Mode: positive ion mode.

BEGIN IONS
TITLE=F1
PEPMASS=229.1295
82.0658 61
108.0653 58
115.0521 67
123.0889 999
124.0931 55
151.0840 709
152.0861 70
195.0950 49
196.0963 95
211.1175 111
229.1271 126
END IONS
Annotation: Neutral losses: H2O to 211.1175. By mass alone: 82.0658 C5H8N+. Formula: undetermined. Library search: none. It comes off at 287 s.

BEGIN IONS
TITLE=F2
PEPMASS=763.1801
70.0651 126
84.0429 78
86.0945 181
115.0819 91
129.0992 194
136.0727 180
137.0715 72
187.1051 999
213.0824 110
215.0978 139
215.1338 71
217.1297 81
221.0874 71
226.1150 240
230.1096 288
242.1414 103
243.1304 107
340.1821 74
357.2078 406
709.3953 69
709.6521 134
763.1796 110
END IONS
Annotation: By mass alone: 86.0945 C5H12N+, 70.0651 C4H8N+. Possible markers: 86.0945 (leucine or isoleucine immonium). Formula: undetermined. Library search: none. It comes off at 284 s.

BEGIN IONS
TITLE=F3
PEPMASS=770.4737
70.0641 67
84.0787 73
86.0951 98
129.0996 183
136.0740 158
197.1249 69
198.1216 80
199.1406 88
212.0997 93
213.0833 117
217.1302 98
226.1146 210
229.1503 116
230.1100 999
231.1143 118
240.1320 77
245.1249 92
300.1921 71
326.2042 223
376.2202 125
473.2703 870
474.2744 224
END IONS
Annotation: Ion C40H64N7O8+, likely [M+H]+ of C40H63N7O8; structure open. Likely class: Polypeptides. A better scan would help confirm this. Confidence 0.87. It comes off at 288 s.
Ranked candidates for C40H63N7O8 [M+H]+: CC(C)CC(NC(=O)C(Cc1ccccc1)NC(=O)C1CCCN1C(=O)C1CCCN1C(=O)C(NC(=O)C(NC(=O)C(N)C(C)C)C(C)C)C(C)C)C(=O)O (in silico) 0.13; other 0.87

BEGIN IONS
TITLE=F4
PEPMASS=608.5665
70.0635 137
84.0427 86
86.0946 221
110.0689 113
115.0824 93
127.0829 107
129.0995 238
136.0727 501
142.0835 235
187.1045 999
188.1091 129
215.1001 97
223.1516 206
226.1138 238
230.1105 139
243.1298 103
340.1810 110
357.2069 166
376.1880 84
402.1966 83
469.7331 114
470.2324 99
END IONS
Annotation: By mass alone: 86.0946 C5H12N+, 70.0635 C4H8N+. Possible markers: 86.0946 (leucine or isoleucine immonium). Formula: undetermined. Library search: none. It comes off at 283 s.

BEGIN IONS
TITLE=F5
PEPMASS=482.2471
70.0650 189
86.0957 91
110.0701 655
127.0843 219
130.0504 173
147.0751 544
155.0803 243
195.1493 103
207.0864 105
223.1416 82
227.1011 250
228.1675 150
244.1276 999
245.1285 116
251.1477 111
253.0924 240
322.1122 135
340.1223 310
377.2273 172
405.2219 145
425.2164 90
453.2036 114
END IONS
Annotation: By mass alone: 86.0957 C5H12N+, 70.0650 C4H8N+. Possible markers: 70.0650 (proline immonium). Formula: undetermined. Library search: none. It comes off at 198 s.

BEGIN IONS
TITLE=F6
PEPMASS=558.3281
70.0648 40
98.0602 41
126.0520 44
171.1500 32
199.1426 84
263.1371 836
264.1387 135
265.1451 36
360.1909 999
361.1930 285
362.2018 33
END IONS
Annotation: [M+H]+ of C29H43N5O6; probably CC(C)C(N)C(=O)NC(C(=O)N1CCCC1C(=O)N1CCCC1C(=O)NC(Cc1ccccc1)C(=O)O)C(C)C or a near isomer. Likely class: Polypeptides. Confidence 0.79. It comes off at 241 s.
Ranked candidates for C29H43N5O6 [M+H]+: CC(C)C(N)C(=O)NC(C(=O)N1CCCC1C(=O)N1CCCC1C(=O)NC(Cc1ccccc1)C(=O)O)C(C)C 0.79; other 0.21

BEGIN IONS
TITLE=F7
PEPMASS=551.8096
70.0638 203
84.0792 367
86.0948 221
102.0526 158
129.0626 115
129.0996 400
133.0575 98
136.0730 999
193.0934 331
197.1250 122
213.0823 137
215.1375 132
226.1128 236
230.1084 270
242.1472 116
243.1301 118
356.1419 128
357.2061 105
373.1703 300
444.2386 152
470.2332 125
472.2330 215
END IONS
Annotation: By mass alone: 86.0948 C5H12N+, 84.0792 C5H10N+, 70.0638 C4H8N+. Possible markers: 86.0948 (leucine or isoleucine immonium), 84.0792 (lysine or pipecolate immonium), 70.0638 (proline immonium). Formula: undetermined. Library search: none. It comes off at 284 s.

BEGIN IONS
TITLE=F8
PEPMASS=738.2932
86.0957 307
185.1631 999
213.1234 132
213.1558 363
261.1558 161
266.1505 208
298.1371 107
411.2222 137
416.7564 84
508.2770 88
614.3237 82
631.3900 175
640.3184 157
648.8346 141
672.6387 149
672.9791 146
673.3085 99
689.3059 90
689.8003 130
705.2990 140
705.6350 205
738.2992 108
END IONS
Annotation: Neutral losses: H3PO4 to 640.3184. By mass alone: 86.0957 C5H12N+. Possible markers: 86.0957 (leucine or isoleucine immonium). Formula: undetermined. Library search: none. It comes off at 222 s.

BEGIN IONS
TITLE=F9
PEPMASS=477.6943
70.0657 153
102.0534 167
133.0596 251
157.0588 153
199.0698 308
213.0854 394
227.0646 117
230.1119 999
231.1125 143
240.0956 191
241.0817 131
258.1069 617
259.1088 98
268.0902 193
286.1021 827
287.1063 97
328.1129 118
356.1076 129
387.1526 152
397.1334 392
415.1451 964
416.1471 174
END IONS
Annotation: By mass alone: 102.0534 C4H8NO2+, 70.0657 C4H8N+. Possible markers: 70.0657 (proline immonium). Formula: undetermined. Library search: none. It comes off at 194 s.

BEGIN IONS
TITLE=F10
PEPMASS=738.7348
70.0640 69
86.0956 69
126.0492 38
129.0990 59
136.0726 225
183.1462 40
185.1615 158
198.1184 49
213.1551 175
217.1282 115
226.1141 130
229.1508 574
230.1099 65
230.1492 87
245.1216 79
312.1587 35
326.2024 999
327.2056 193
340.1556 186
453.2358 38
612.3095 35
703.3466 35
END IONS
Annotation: By mass alone: 86.0956 C5H12N+, 70.0640 C4H8N+. Formula: undetermined. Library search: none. It comes off at 284 s.

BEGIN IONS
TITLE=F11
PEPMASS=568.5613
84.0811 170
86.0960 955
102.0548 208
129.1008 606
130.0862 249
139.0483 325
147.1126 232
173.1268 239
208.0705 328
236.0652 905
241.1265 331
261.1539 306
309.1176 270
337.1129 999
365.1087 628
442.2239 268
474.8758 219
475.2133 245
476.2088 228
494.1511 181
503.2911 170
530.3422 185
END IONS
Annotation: By mass alone: 130.0862 C6H12NO2+, 102.0548 C4H8NO2+, 86.0960 C5H12N+, 84.0811 C5H10N+. Possible markers: 86.0960 (leucine or isoleucine immonium), 84.0811 (lysine or pipecolate immonium). Formula: undetermined. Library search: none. It comes off at 206 s.

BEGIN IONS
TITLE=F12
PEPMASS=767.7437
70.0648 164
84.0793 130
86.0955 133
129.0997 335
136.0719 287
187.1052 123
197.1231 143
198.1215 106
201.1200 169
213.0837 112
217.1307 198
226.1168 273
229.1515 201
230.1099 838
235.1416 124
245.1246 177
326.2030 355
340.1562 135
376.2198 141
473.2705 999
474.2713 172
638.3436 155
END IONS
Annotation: By mass alone: 86.0955 C5H12N+, 84.0793 C5H10N+, 70.0648 C4H8N+. Possible markers: 70.0648 (proline immonium). Formula: undetermined. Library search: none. It comes off at 288 s.

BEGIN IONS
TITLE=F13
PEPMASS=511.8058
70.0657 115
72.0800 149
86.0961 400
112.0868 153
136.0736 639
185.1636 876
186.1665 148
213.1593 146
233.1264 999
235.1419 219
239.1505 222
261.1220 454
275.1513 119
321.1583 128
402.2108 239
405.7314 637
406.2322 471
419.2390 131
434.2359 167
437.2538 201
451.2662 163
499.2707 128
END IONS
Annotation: By mass alone: 86.0961 C5H12N+, 72.0800 C4H10N+, 70.0657 C4H8N+. Possible markers: 86.0961 (leucine or isoleucine immonium). Formula: undetermined. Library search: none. It comes off at 255 s.

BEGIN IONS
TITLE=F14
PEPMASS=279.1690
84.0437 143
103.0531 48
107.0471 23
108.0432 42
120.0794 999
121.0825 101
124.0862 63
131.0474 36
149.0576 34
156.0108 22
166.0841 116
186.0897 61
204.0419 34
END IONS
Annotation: Tentatively H-Phe-Leu-OH, CC(C)CC(NC(=O)C(N)Cc1ccccc1)C(=O)O or a related isomer (C15H22N2O3, [M+H]+). Likely class: Carboxylic acids and derivatives. Confidence 0.52. It comes off at 200 s.

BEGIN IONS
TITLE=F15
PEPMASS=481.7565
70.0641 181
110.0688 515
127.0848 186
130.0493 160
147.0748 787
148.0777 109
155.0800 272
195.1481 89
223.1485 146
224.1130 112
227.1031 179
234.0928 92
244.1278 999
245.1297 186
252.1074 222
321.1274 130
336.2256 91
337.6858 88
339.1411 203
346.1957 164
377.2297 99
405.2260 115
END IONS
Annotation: By mass alone: 130.0493 C5H8NO3+, 70.0641 C4H8N+. Possible markers: 70.0641 (proline immonium). Formula: undetermined. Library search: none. It comes off at 190 s.

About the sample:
Source given for the study: food metagenome
Acquired on: maXis
Sample metadata: method: C18 reverse phase UHPLC, maXis Impact HD, ESI positive, LC-MS/MS; extract: ethanol-water (19:1); material: Parmiggiano Reggiano DOP
Data set: GFOP - Food - Italy - Italy plate1
Keywords: food, Italy
MassIVE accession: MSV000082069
